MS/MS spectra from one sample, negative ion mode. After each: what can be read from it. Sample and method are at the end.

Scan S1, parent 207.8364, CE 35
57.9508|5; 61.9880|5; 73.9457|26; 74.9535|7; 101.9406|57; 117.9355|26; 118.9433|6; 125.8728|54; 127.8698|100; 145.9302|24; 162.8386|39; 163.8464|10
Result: Likely inorganic or metal-containing ion. (p = 0.80) The spectrum may be mixed. Observed at 5.5 min.

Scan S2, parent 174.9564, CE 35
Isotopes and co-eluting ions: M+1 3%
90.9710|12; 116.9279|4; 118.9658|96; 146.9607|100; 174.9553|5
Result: Probably not a sample metabolite as such: calcium adduct ion, CaC3H3O6-. (p = 0.89). Observed at 5.5 min.

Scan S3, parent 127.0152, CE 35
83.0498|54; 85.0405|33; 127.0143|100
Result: Best ion formula, uncertain: C4H3N2O3-. The spectrum may be mixed. Observed at 5.5 min.

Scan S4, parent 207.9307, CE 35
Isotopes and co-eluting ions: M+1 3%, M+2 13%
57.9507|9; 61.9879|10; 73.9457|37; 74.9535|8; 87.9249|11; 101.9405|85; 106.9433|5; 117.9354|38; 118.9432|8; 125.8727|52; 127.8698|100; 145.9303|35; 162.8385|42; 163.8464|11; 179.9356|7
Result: Likely inorganic or metal-containing ion. (p = 0.80). Observed at 5.5 min.

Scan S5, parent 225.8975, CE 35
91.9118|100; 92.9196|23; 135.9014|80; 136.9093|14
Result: Likely inorganic or metal-containing ion. (p = 0.80). Observed at 5.5 min.

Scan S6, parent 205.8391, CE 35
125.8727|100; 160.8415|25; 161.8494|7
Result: Likely inorganic or metal-containing ion. (p = 0.80). Observed at 5.5 min.

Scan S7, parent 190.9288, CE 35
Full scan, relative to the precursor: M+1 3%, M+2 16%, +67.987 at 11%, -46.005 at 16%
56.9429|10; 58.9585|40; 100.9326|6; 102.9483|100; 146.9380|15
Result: Likely inorganic or metal-containing ion. (p = 0.80). Observed at 5.5 min.

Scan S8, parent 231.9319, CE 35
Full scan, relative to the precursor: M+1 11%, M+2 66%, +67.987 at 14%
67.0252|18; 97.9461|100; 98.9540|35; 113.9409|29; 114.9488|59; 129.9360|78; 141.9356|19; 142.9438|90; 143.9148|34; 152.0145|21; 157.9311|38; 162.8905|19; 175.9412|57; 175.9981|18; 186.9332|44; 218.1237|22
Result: Likely inorganic or metal-containing ion. (p = 0.80). Observed at 5.5 min.

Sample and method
Source: Homo sapiens
Instrument: Thermo Orbitrap Fusion Lumos Tribrid
Study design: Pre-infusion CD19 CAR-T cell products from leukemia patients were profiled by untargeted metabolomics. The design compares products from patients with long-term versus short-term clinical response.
Sample metadata: method: reversed-phase negative mode; material: pre-infusion CD19 CAR-T cells; clinical group: leukemia; outcome: Short term responders; sample source: CAR-T cells
Data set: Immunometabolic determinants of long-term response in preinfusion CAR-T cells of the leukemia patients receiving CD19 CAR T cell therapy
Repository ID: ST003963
